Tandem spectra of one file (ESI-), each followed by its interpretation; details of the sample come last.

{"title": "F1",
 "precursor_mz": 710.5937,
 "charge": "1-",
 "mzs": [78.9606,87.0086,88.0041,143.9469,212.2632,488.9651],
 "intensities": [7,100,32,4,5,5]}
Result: Ranked ion formulas (unconfirmed): C42H80NO7-, score 0.73. Under C42H80NO7-: main product ions: 88.0041 C2H2NO3-, 87.0086 C3H3O3-. It comes off at 17.2 min. Collision energy 30.

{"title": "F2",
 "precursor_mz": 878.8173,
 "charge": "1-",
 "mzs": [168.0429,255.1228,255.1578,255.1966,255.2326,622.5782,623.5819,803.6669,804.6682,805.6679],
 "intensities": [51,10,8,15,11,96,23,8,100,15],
 "label": ["C8H8O4-•","C13H19O5-","","C15H27O3-","C16H31O2-","C39H76NO4-","","","",""]}
Result: Best ion formula, uncertain: C55H108NO6-. This scan alone may not settle the call. It comes off at 17.3 min. Collision energy 30.

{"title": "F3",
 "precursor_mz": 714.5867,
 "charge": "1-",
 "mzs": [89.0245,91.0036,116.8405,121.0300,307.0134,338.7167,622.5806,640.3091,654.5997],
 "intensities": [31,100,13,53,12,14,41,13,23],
 "label": ["C3H5O3-","C2H3O4-","","C7H5O2-","","","","",""]}
Result: Best ion formula, uncertain: C41H80NO8-. Another ion of the same compound would help confirm this. It comes off at 17.2 min. Collision energy 30.

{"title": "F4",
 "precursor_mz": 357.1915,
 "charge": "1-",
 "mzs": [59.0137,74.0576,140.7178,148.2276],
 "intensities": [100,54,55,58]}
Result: Composition C18H29O7-; not identified further. This scan alone may not settle the call. It comes off at 17.2 min. Collision energy 30.

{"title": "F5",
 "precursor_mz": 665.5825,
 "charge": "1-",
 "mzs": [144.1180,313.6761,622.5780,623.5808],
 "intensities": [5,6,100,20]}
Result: Likely inorganic or metal-containing ion. It comes off at 17.2 min. Collision energy 30.

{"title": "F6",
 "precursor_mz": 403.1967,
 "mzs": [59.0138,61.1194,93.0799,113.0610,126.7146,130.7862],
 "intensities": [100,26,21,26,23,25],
 "label": ["C2H3O2-","","","C6H9O2-","",""]}
Result: Best ion formula, uncertain: C19H31O9-. It comes off at 17.3 min. Collision energy 30.

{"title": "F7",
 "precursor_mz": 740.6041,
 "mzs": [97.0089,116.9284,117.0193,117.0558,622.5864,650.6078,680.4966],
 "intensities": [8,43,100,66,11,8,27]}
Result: No confident match or formula. The spectrum may be mixed. It comes off at 17.3 min. Collision energy 30.

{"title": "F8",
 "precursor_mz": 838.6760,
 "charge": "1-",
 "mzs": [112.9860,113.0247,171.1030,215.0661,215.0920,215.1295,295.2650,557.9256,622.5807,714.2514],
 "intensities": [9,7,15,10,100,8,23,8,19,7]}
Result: Unassigned. It comes off at 17.2 min. Collision energy 30.

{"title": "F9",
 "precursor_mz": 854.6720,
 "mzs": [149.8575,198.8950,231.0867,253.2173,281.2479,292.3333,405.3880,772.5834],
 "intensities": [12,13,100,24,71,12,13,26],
 "label": ["","","C10H15O6-","C16H29O2-","C18H33O2-","","",""]}
Result: Best ion formula, uncertain: C49H92NO10-. Another ion of the same compound would help confirm this. It comes off at 17.3 min. Collision energy 30.

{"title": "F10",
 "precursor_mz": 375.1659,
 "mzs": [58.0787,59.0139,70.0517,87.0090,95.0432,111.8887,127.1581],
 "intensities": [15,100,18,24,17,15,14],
 "label": ["","C2H3O2-","","C3H3O3-","","",""]}
Result: Best ion formula, uncertain: C17H27O9-. This scan alone may not settle the call. The spectrum may be mixed. It comes off at 17.2 min. Collision energy 30.

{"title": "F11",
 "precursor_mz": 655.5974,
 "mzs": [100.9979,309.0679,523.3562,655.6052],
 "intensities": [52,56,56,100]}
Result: Likely inorganic or metal-containing ion. This scan alone may not settle the call. It comes off at 17.2 min. Collision energy 30.

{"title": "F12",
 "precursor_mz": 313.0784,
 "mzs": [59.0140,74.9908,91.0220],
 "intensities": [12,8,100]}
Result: Ranked ion formulas (unconfirmed): C11H21O6S2-, score 0.70. Top candidate: [M-H]- of C11H22O6S2. Under C11H21O6S2-: fragment formulas: 91.0220 C3H7OS-, 74.9908 C2H3OS-, 59.0140 C2H3O2-. It comes off at 17.3 min. Collision energy 30.

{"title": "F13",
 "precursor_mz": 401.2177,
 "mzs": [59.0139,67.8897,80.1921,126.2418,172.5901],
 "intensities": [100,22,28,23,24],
 "label": ["C2H3O2-","","","",""]}
Result: Composition C20H33O8-; not identified further. This scan alone may not settle the call. The spectrum may be mixed. It comes off at 17.3 min. Collision energy 30.

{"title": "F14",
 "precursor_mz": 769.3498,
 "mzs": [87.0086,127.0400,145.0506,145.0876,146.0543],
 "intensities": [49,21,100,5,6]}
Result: No annotation. It comes off at 17.2 min. Collision energy 30.

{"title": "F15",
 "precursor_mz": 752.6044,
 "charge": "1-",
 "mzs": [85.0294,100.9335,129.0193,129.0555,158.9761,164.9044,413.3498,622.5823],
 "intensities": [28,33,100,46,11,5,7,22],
 "label": ["C4H5O2-","","C5H5O4-","C6H9O3-","","","",""]}
Result: Best ion formula, uncertain: C44H82NO8-. It comes off at 17.2 min. Collision energy 30.

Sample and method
Species: Caenorhabditis elegans
Acquired on: Thermo Orbitrap ID-X Tribrid
Run details: medium: NGM plates with OP50, 51 mM NaCl; material: whole worms (day 1 adults); genotype: osm-8(dr170) ptr-23(dr180) double mutant; time: day 1 adult; method: negative mode lipidomics, C18; chromatography: Reversed phase; Thermo Accucore Vanquish C18+ UHPLC (100 x 2.1mm, 1.5um)
Study: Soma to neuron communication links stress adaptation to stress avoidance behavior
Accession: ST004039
